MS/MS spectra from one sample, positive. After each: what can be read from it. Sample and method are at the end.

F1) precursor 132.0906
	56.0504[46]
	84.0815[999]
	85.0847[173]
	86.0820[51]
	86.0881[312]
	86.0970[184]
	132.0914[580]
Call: Small ions: 86.0970 C5H12N+, 84.0815 C5H10N+. Possible markers: 86.0970 (leucine or isoleucine immonium), 84.0815 (lysine or pipecolate immonium). Observed at 9.0 min.

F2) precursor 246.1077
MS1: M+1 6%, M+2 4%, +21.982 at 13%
	70.0658[24] C4H8N+ (C5H8N2O5 lost)
	71.0611[34] C3H7N2+ (C6H9NO5 lost)
	84.0815[7] C5H10N+ (C4H6N2O5 lost)
	87.0559[19] C3H7N2O+ (C6H9NO4 lost)
	90.0555[64] C3H8NO2+ (C6H8N2O3 lost)
	132.0767[99] C4H10N3O2+ (C5H6O3 lost)
	140.0818[16] C6H10N3O+ (C3H6O4 lost)
	184.0725[15] C7H10N3O3+ (C2H6O2 lost)
	185.0793[5]
	186.0872[75] C7H12N3O3+ (C2H4O2 lost)
	228.0997[31]
	246.1086[999] C9H16N3O5+ (precursor)
Call: Best ion formula, uncertain: C9H16N3O5+. Confidence 0.54. Observed at 10.0 min.
Chance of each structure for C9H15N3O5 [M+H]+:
CN(CC(=O)O)C(=N)NCCCC(=O)C(=O)O (in silico), p=18%
not listed, p=82%

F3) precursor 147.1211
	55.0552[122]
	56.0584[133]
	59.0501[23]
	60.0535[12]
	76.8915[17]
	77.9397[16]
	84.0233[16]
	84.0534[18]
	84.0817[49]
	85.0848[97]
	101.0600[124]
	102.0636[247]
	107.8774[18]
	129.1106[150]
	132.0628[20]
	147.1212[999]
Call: The ion is C7H16NO2+. The selected precursor is its M+1 isotope peak. Observed at 9.4 min.

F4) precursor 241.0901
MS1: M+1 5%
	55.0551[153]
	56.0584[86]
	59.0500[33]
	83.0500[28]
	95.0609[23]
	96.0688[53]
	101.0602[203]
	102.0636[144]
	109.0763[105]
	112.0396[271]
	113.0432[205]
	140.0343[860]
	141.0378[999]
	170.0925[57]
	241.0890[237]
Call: Likely formula C11H13NO5 ([M+H]+, ion C11H14NO5+). Class: Pyridines and derivatives. The selected precursor is its M+1 isotope peak. Confidence 0.88. Observed at 10.6 min.

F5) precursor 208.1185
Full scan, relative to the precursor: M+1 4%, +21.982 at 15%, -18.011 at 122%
	58.0661[87] C3H8N+ (C5H10O5 lost)
	58.9305[23]
	62.0609[35]
	70.0660[206] C4H8N+ (C4H10O5 lost)
	80.9990[21]
	81.0328[21]
	81.0572[21]
	98.0606[999] C5H8NO+ (C3H10O4 lost)
	105.0341[69] C7H5O+ (CH13NO4 lost)
	107.8696[34]
	149.0597[127]
	162.0549[167]
	162.1129[24]
	190.1081[116] C8H16NO4+ (H2O lost)
	208.1180[773] C8H18NO5+ (precursor)
Call: [M+H]+ of C8H17NO5; best candidate, uncertain: O=C(O)CCCNCC(O)C(O)CO. Confidence 0.53. Observed at 10.4 min.
Chance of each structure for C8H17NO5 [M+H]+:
O=C(O)CCCNCC(O)C(O)CO, p=53%
not listed, p=47%

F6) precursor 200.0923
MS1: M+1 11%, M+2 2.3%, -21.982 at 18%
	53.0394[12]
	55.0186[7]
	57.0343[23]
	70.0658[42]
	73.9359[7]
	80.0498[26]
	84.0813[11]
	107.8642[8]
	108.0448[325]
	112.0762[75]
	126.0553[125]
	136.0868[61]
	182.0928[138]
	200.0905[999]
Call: Small ions: 136.0868 C7H10N3+, 126.0553 C6H8NO2+, 112.0762 C6H10NO+, 108.0448 C6H6NO+, 80.0498 C5H6N+, 70.0658 C4H8N+, 57.0343 C3H5O+. Observed at 9.1 min.

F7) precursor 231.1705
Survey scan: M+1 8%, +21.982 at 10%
	58.9351[7]
	60.0452[5]
	60.0816[37] C3H10N+ protonated trimethylamine
	67.0551[26] C5H7+ (C6H16N2O3 lost)
	70.0659[20] C4H8N+ (C7H15NO3 lost)
	77.8868[6]
	77.9395[10]
	78.0472[6]
	84.0814[174] C5H10N+ (C6H13NO3 lost)
	85.0657[12] C5H9O+ (C6H14N2O2 lost)
	85.1149[7]
	86.0973[10] C5H12N+ (C6H11NO3 lost)
	126.0917[29] C7H12NO+ (C4H11NO2 lost)
	130.0867[29] C6H12NO2+ (C5H11NO lost)
	172.0966[37] C8H14NO3+ (*CCCCC(NC(C)=O)C(=O)O)
	185.1297[8] C9H17N2O2+ (C2H6O lost)
	188.0931[6]
	213.0873[8]
	231.1705[999] C11H23N2O3+ (precursor)
Call: [M]+ of C11H23N2O3, probably (5-acetamido-5-carboxypentyl)-trimethylazanium, CC(=O)NC(CCCC[N+](C)(C)C)C(=O)O. Class: Carboxylic acids and derivatives. Confidence 0.74. Observed at 9.7 min.
Chance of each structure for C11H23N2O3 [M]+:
(5-acetamido-5-carboxypentyl)-trimethylazanium, CC(=O)NC(CCCC[N+](C)(C)C)C(=O)O, p=74%
not listed, p=26%

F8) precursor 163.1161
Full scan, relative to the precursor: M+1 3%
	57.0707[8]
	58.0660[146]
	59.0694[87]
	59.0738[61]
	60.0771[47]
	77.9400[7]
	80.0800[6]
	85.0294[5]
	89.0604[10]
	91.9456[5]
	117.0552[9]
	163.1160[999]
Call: The ion is C7H16NO3+. The selected precursor is its M+1 isotope peak. Confidence 0.98. Observed at 8.6 min.

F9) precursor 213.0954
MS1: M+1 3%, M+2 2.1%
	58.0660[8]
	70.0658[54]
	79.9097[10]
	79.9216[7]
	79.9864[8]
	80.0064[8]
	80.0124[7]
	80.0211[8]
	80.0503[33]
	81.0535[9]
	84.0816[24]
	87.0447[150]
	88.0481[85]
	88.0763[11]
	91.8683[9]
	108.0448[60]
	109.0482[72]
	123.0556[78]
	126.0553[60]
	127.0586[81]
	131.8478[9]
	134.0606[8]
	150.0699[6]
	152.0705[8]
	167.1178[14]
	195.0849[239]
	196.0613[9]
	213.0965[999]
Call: Mass differences fit H2O to 195.0849. Small ions: 87.0447 C4H7O2+. Observed at 8.7 min.

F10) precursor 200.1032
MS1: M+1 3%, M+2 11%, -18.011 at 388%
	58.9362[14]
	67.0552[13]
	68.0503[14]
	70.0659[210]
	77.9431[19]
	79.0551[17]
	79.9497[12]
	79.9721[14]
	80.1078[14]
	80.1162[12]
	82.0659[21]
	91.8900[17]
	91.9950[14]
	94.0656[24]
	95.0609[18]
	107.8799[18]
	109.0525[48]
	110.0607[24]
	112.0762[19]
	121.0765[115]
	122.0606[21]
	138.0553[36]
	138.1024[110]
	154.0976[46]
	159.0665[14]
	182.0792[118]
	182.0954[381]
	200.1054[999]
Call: Mass differences fit CH2O2 to 154.0976. Small ions: 154.0976 C7H12N3O+, 138.1024 C7H12N3+, 138.0553 C7H8NO2+, 122.0606 C7H8NO+, 121.0765 C7H9N2+, 112.0762 C6H10NO+, 110.0607 C6H8NO+, 94.0656 C6H8N+, 82.0659 C5H8N+, 70.0659 C4H8N+. Possible markers: 70.0659 (proline immonium). Observed at 8.8 min.

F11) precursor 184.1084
	56.0504[43] C3H6N+ (C5H8N2O2 lost)
	58.0660[37]
	65.0395[149] C5H5+ (C3H9N3O2 lost)
	68.0503[41] C4H6N+ (C4H8N2O2 lost)
	80.0138[39]
	80.0503[404] C5H6N+ (C3H8N2O2 lost)
	82.0657[117] C5H8N+ (C3H6N2O2 lost)
	83.0609[92] C4H7N2+ (C4H7NO2 lost)
	92.0502[131] C6H6N+ (C2H8N2O2 lost)
	95.0609[270] C5H7N2+ (C3H7NO2 lost)
	96.0688[412]
	97.0766[327] C5H9N2+ (C3H5NO2 lost)
	109.0764[758] C6H9N2+ (C2H5NO2 lost)
	110.0604[243] C6H8NO+ (C2H6N2O lost)
	112.0395[81] C5H6NO2+ (C3H8N2 lost)
	120.0445[94] C7H6NO+ (CH8N2O lost)
	124.0871[236] C6H10N3+ (C2H4O2 lost)
	125.0949[35]
	132.0127[27]
	138.0548[293] C7H8NO2+ (CH6N2 lost)
	138.0660[170] C6H8N3O+ (C2H6O lost)
	138.1024[136] C7H12N3+ (CH2O2 lost)
	140.0341[43]
	140.1182[609] C7H14N3+ (CO2 lost)
	153.0653[42] C7H9N2O2+ (CH5N lost)
	156.0652[164]
	166.0497[983]
	184.1101[999] C8H14N3O2+ (precursor)
Call: Likely formula C8H13N3O2 ([M+H]+, ion C8H14N3O2+). Class: Carboxylic acids and derivatives. Confidence 0.78. The spectrum may be mixed. Observed at 8.6 min.
Chance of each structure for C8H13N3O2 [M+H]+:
2-(methylamino)-3-(3-methylimidazol-4-yl)propanoic acid, CNC(Cc1cncn1C)C(=O)O (in silico), p=9%
2-amino-4-(3-methylimidazol-4-yl)butanoic acid, Cn1cncc1CCC(N)C(=O)O, p=6%
Cn1cnc(CCNC(=O)CO)c1 (in silico), p=3%
not listed, p=82%

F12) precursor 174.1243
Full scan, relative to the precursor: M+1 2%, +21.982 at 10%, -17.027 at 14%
	55.0552[13] C4H7+ (C3H9N3O2 lost)
	57.0457[42] C2H5N2+ (C5H11NO2 lost)
	58.0662[11] C3H8N+ (C4H8N2O2 lost)
	68.0503[18] C4H6N+ (C3H10N2O2 lost)
	69.0341[14] C4H5O+ (C3H11N3O lost)
	70.9739[11]
	71.0612[140] C3H7N2+ (C4H9NO2 lost)
	74.0146[9]
	77.9420[10]
	84.0815[65] C5H10N+ (C2H6N2O2 lost)
	84.9743[8]
	86.0606[47] C4H8NO+ (C3H8N2O lost)
	87.0447[124] C4H7O2+ (C3H9N3 lost)
	88.1195[9]
	104.0710[54] C4H10NO2+ (C3H6N2 lost)
	107.8840[9]
	110.0968[82]
	114.0551[61] C5H8NO2+ (C2H8N2 lost)
	114.0923[17] C6H12NO+ (CH4N2O lost)
	128.0707[65] C6H10NO2+ (CH6N2 lost)
	128.1072[87]
	156.0659[18]
	156.1015[70]
	174.1241[999] C7H16N3O2+ (precursor)
Call: Best ion formula, uncertain: C7H16N3O2+. Confidence 0.86. Observed at 8.3 min.

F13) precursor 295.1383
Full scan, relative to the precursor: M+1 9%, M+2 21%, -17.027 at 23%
	56.0504[21]
	70.0659[27]
	84.0816[43] C5H10N+
	88.0763[30]
	120.0447[78] C7H6NO+ (C6H13N3O3 lost)
	130.0652[29]
	132.0450[22]
	141.0657[70] C6H9N2O2+ (C7H10N2O2 lost)
	150.0551[42] C8H8NO2+ (C5H11N3O2 lost)
	260.1030[358] C13H14N3O3+ (H2O + NH3 lost)
	278.1137[999] C13H16N3O4+ (NH3 lost)
Call: Likely formula C13H15N3O4 ([M+NH4]+, ion C13H19N4O4+). Confidence 0.79. Observed at 8.2 min.

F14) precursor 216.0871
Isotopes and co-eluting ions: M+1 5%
	55.0189[23]
	70.0659[400] C4H8N+ pyrrolinium (proline/pyrrolidine immonium)
	84.0812[27]
	86.0068[33]
	86.0608[53] C4H8NO+ (C5H6O4 lost)
	101.0238[26]
	114.0666[526]
	116.0708[101]
	124.0761[59] C7H10NO+ (C2H4O4 lost)
	152.0709[28]
	170.0813[251] C8H12NO3+ (CH2O2 lost)
	180.0664[27]
	198.0761[999] C9H12NO4+ (H2O lost)
	216.0833[218]
Call: [M+H]+ of C9H13NO5, probably Succinyl-L-proline, O=C(O)CCC(=O)N1CCCC1C(=O)O. Class: Carboxylic acids and derivatives. Confidence 0.74. Observed at 10.4 min.
Chance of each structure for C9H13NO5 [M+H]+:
Succinyl-L-proline, O=C(O)CCC(=O)N1CCCC1C(=O)O, p=74%
not listed, p=26%

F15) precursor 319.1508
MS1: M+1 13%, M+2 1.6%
	56.0503[34] C3H6N+
	57.0581[18]
	70.0659[17]
	83.0610[21] C4H7N2+
	106.0658[14]
	126.0666[25] C5H8N3O+ (C9H11N3O2 lost)
	132.0448[28] C8H6NO+ (C6H13N5O2 lost)
	150.0550[43] C8H8NO2+ (C6H11N5O lost)
	151.0616[25] C6H7N4O+ (C8H12N2O2 lost)
	203.0824[27] C11H11N2O2+ (C3H8N4O lost)
	231.0770[31] C12H11N2O3+ (C2H8N4 lost)
	259.1187[30] C13H15N4O2+ (CH4N2O lost)
	277.1296[458] C13H17N4O3+ (CH2N2 lost)
	301.1413[17]
	302.1248[254] C14H16N5O3+ (NH3 lost)
	319.1513[999] C14H19N6O3+ (precursor)
Call: Best ion formula, uncertain: C14H19N6O3+. A better scan would help confirm this. Confidence 0.75. Observed at 10.3 min.

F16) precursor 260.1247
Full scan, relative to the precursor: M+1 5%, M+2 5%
	56.0503[8]
	68.0502[37] C4H6N+ (C6H12N2O5 lost)
	77.9422[8]
	80.0317[6]
	81.0454[5]
	83.0497[22] C5H7O+ (C5H11N3O4 lost)
	84.0815[234] C5H10N+ (C5H8N2O5 lost)
	86.0606[23] C4H8NO+ (C6H10N2O4 lost)
	90.0557[27] C3H8NO2+ (C7H10N2O3 lost)
	91.8750[6]
	95.0610[22] C5H7N2+ (C5H11NO5 lost)
	107.8784[6]
	114.0555[31] C5H8NO2+ (C5H10N2O3 lost)
	122.0716[51] C6H8N3+ (C4H10O5 lost)
	124.0867[7]
	129.1024[97] C6H13N2O+ (C4H5NO4 lost)
	130.0864[93] C6H12NO2+ (C4H6N2O3 lost)
	132.0768[65] C4H10N3O2+ (C6H8O3 lost)
	136.0868[41] C7H10N3+ (C3H8O5 lost)
	147.1128[150] C6H15N2O2+ (C4H3NO3 lost)
	170.0923[9]
	172.0719[11] C6H10N3O3+ (C4H8O2 lost)
	180.0667[5]
	196.1106[6]
	214.1250[7]
	242.1129[51] C10H16N3O4+ (H2O lost)
	242.1484[8]
	260.1239[999] C10H18N3O5+ (precursor)
Call: Likely formula C10H17N3O5 ([M+H]+, ion C10H18N3O5+). A better scan would help confirm this. Confidence 0.71. Observed at 10.6 min.

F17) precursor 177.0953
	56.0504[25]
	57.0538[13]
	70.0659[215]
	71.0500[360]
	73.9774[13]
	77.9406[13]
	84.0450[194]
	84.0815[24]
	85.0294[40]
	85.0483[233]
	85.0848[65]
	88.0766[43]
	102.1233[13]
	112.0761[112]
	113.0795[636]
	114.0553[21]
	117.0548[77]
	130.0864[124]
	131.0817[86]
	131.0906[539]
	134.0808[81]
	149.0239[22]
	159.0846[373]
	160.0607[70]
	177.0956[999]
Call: The ion is C7H14NO4+. The selected precursor is its M+1 isotope peak. The spectrum may be mixed. Observed at 8.8 min.

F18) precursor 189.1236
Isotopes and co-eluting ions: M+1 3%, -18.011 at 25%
	55.0551[49] C4H7+ (C4H10N2O3 lost)
	56.0504[45] C3H6N+ (C5H11NO3 lost)
	58.0661[80] C3H8N+ (C5H9NO3 lost)
	60.0817[487] C3H10N+ (C5H7NO3 lost)
	69.0343[119] C4H5O+ (C4H12N2O2 lost)
	71.0498[39]
	74.0244[26]
	84.0451[104] C4H6NO+ (C4H11NO2 lost)
	85.0290[245] C4H5O2+ (C4H12N2O lost)
	85.0652[29]
	86.0606[31]
	96.0815[97] C6H10N+ (C2H7NO3 lost)
	97.1018[80] C7H13+ (CH4N2O3 lost)
	100.0761[88] C5H10NO+ (C3H7NO2 lost)
	101.0715[419] C4H9N2O+ (C4H8O2 lost)
	102.0555[220] C4H8NO2+ (C4H9NO lost)
	125.0962[162]
	126.0919[109] C7H12NO+ (CH5NO2 lost)
	129.0740[30]
	130.0501[999] C5H8NO3+ (C3H9N lost)
	145.0610[111] C5H9N2O3+ (C3H8 lost)
	146.0448[109]
	153.0549[487]
	153.1025[120] C8H13N2O+ (2 H2O lost)
	171.0655[103]
	171.1138[147] C8H15N2O2+ (H2O lost)
	172.0970[854] C8H14NO3+ (NH3 lost)
	189.1243[321] C8H17N2O3+ (precursor)
Call: Likely formula C8H16N2O3 ([M+H]+, ion C8H17N2O3+). Confidence 0.82. Observed at 8.7 min.
Chance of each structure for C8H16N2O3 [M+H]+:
CC(C)NC(=O)CCC(N)C(=O)O, p=6%
4-amino-2-(butanoylamino)butanoic acid, CCCC(=O)NC(CCN)C(=O)O (in silico), p=5%
not listed, p=89%

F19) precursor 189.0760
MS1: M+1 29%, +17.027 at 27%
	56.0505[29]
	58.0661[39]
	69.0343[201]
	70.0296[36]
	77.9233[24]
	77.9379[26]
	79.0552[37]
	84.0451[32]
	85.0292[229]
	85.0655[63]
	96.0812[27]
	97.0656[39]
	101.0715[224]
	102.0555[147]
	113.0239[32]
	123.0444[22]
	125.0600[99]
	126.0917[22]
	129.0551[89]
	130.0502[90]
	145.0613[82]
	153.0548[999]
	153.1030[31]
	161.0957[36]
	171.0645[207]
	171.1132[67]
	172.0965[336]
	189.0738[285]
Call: Mass differences fit H2O to 171.0645, 2 H2O to 153.0548. Small ions: 145.0613 C5H9N2O3+, 130.0502 C5H8NO3+, 129.0551 C6H9O3+, 125.0600 C7H9O2+, 85.0655 C5H9O+, 85.0292 C4H5O2+, 69.0343 C4H5O+. Observed at 8.5 min.

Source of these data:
Organism or sample type: Homo sapiens
Acquired on: Thermo Q Exactive HF hybrid Orbitrap
Preparation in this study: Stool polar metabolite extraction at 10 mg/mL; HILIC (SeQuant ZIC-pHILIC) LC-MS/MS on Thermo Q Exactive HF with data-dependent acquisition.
Clinical group: not peanut allergic (tolerant)
Material: feces
Sample: allergic infant: Tolerant 8 yrs; chromatography: HILIC; SeQuant ZIC-pHILIC (150 x 2.1 mm,5um)
Project: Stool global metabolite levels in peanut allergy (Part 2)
